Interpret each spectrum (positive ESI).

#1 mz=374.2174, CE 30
{"peaks": [[60.0807, 1.000, "C3H10N+"], [102.1278, 0.313, "C6H16N+"], [118.1219, 0.162, "C6H16NO+"], [165.1278, 0.131, "C11H17O+"]]}
-> Best ion formula, uncertain: C18H32NO7+. A better scan would help confirm this. The spectrum may be mixed. Retention 41 s.

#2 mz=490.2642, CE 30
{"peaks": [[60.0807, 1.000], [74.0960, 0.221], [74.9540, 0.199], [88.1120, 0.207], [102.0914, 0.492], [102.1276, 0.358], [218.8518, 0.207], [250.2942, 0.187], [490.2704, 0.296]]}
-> Fragments with one fitting formula: 102.1276 C6H16N+, 102.0914 C5H12NO+, 88.1120 C5H14N+, 74.0960 C4H12N+, 60.0807 C3H10N+. Tentative formulas, best first: C23H40NO10+ (71% of fragment height). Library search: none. Retention 41 s.

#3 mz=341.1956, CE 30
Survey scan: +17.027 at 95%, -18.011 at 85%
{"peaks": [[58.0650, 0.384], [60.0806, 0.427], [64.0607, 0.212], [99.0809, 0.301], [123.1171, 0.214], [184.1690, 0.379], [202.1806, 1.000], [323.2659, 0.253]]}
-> Best ion formula, uncertain: C18H29O6+. A better scan would help confirm this. Some main peaks are unassigned, so the spectrum may be mixed. Retention 42 s.

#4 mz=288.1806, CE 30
{"peaks": [[60.0808, 1.000, "C3H10N+"], [61.0436, 0.373], [88.0757, 0.721, "C4H10NO+"], [102.1276, 0.415, "C6H16N+ (loss of C8H10O5)"], [106.0862, 0.778, "C4H12NO2+ (loss of C10H14O3)"], [121.1011, 0.415, "C9H13+ (loss of C5H13NO5)"], [135.1161, 0.380, "C10H15+ (loss of C4H11NO5)"], [288.1791, 0.384, "C14H26NO5+ (precursor)"]]}
-> Best ion formula, uncertain: C14H26NO5+. A better scan would help confirm this. The spectrum may be mixed. Retention 42 s.

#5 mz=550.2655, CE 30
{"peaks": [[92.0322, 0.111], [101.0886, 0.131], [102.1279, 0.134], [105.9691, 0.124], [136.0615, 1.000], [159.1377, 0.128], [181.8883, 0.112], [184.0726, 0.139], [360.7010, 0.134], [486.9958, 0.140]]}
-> Fragments with one fitting formula: 159.1377 C9H19O2+, 136.0615 C5H6N5+, 102.1279 C6H16N+. Possible markers: 136.0615 (protonated adenine). Tentative formulas, best first: C29H36N5O6+ (50% of fragment height). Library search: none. The spectrum may be mixed. Retention 42 s.

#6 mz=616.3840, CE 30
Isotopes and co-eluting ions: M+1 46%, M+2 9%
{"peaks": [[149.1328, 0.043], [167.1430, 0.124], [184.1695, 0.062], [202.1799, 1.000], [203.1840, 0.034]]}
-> Tentative formulas, best first: C35H54NO8+ (62% of fragment height). Assuming C35H54NO8+: main product ions: 202.1799 C11H24NO2+, 184.1695 C11H22NO+, 167.1430 C11H19O+, 149.1328 C11H17+. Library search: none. Retention 42 s.

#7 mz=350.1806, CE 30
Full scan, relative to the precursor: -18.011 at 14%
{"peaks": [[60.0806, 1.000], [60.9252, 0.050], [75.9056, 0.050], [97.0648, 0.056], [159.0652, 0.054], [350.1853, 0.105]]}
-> Tentative formulas, best first: C15H28NO8+ (77% of fragment height). Assuming C15H28NO8+: fragments: 159.0652 C7H11O4+, 97.0648 C6H9O+. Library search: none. Retention 42 s.

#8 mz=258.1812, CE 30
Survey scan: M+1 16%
{"peaks": [[58.0651, 0.061, "C3H8N+"], [60.0807, 0.066, "C3H10N+ (loss of C9H14N2O3)"], [70.0651, 0.099, "C4H8N+ (loss of C8H16N2O3)"], [83.0854, 0.030], [90.0909, 0.035], [112.0754, 0.228, "C6H10NO+ (loss of C6H14N2O2)"], [114.0911, 0.270, "C6H12NO+ (loss of C6H12N2O2)"], [116.0702, 0.214, "C5H10NO2+ (loss of C7H14N2O)"], [123.1162, 0.147, "C9H15+ (loss of C3H9N3O3)"], [147.1133, 0.031], [157.1333, 1.000, "C8H17N2O+ (loss of C4H7NO2)"], [169.1342, 0.082, "C9H17N2O+ (loss of C3H7NO2)"], [176.0916, 0.037], [181.1592, 0.036], [198.1253, 0.033], [258.1806, 0.729, "C12H24N3O3+ (precursor)"]]}
-> Best ion formula, uncertain: C12H24N3O3+. Retention 42 s.

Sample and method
Organism: Caenorhabditis elegans
MS platform: Thermo Orbitrap ID-X Tribrid
Material: whole worms (day 1 adults)
Method: positive mode lipidomics, C18
Medium: NGM plates with OP50, 51 mM NaCl
Genotype: osm-8(dr170) mutant
Time: day 1 adult
Run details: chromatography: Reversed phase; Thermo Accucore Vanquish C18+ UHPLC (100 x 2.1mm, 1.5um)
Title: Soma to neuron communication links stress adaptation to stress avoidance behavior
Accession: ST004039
